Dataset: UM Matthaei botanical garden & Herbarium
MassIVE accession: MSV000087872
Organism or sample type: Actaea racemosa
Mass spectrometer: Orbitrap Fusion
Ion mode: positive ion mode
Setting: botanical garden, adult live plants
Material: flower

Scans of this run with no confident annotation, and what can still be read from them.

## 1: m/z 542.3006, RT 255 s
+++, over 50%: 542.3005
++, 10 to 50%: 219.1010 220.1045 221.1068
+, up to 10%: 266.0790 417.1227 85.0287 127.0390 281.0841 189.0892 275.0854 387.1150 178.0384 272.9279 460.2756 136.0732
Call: Fragments with one fitting formula: 127.0390 C6H7O3+, 85.0287 C4H5O2+.

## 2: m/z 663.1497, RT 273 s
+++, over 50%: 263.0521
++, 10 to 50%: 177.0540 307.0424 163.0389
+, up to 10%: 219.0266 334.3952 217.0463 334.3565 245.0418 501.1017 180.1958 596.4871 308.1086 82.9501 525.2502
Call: Ranked ion formulas (unconfirmed): C28H32NaO17+, score 0.18.

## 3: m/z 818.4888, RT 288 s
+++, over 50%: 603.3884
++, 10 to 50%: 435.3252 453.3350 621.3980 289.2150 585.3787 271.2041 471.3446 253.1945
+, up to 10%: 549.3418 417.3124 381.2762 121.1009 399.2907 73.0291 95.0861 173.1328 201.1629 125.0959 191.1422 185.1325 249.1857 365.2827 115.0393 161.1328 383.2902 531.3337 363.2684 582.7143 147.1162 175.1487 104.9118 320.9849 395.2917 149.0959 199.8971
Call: Peaks explained: 621.3980 C35H57O9+, 435.3252 C30H43O2+. Likely formula C41H68O15 ([M+NH4]+, ion C41H72NO15+).

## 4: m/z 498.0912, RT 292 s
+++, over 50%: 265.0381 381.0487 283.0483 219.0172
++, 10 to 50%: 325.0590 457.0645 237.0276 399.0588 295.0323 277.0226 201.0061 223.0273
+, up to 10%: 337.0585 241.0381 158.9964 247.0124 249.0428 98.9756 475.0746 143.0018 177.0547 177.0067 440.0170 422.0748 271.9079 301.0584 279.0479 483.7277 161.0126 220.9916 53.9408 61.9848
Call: Ranked ion formulas (unconfirmed): C17H24NO14S+, score 0.16.

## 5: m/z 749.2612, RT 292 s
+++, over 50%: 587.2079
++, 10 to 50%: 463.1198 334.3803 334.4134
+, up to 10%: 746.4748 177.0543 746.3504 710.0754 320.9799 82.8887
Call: Neutral losses: C6H10O5 to 587.2079. Ranked ion formulas (unconfirmed): C29H50O20P+, score 0.09.

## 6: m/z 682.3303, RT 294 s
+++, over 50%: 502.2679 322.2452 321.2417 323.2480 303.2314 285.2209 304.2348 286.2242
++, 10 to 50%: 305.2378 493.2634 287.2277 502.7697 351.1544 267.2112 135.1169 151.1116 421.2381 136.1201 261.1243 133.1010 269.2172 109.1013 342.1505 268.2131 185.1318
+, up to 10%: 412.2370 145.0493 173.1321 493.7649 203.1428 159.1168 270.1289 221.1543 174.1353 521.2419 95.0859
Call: Neutral losses: C6H12O6 to 502.2679. Fragments with one fitting formula: 135.1169 C10H15+, 133.1010 C10H13+, 109.1013 C8H13+.

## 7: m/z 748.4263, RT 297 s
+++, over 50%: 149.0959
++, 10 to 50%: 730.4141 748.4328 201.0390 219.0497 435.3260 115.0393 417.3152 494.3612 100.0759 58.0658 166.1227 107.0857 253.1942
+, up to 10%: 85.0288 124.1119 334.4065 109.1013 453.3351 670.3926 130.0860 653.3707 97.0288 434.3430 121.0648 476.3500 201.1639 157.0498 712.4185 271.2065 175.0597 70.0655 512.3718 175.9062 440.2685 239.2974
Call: Neutral losses: H2O to 730.4141. Ranked ion formulas (unconfirmed): C40H62NO12+, score 0.63; C33H67NO15P+, score 0.33. If right, neutral C40H61NO12, [M+H]+. Assuming C40H62NO12+: main product ions: 730.4141 C40H60NO11+, 219.0497 C8H11O7+, 149.0959 C10H13O+.

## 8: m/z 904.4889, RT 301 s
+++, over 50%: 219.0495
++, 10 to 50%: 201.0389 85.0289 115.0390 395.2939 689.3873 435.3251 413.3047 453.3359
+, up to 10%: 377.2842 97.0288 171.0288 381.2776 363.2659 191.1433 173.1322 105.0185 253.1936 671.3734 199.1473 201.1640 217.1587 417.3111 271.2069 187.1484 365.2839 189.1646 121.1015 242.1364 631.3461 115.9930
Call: Likely formula C44H70O18 ([M+NH4]+, ion C44H74NO18+). Estimated probability 0.75.
Structure candidates for C44H70O18 [M+NH4]+, most likely first: CC1=C(CCC(C)COC2OC(CO)C(O)C(O)C2O)OC2CC3C4CC(=O)C5CC(OC6OC(COC7OCC(O)C(O)C7O)C(O)C(O)C6O)CCC5(C)C4CCC3(C)C12, p=0.04; CC1CCC2(OC1)OC1CC3C4CC=C5CC(OC6OC(CO)C(OC7OC(CO)C(O)C(O)C7O)C(O)C6OC6OC(O)C(O)C(O)C6O)CCC5(C)C4CCC3(C)C1C2C, p=0.04; CC1CCC2(OC1)OC1CC3C4CC(=O)C5CC(OC6OC(COC7OCC(O)C(O)C7O)C(O)C(OC7OC(CO)C(O)C(O)C7O)C6O)CCC5(C)C4CCC3(C)C1C2C, p=0.04; CC1COC2(OC3CC4C5CC=C6CC(O)CC(OC7OC(CO)C(O)C(OC8OCC(O)C(O)C8O)C7OC7OC(C)C(O)C(O)C7O)C6(C)C5CCC4(C)C3C2C)C(O)C1, p=0.04; other, p=0.84
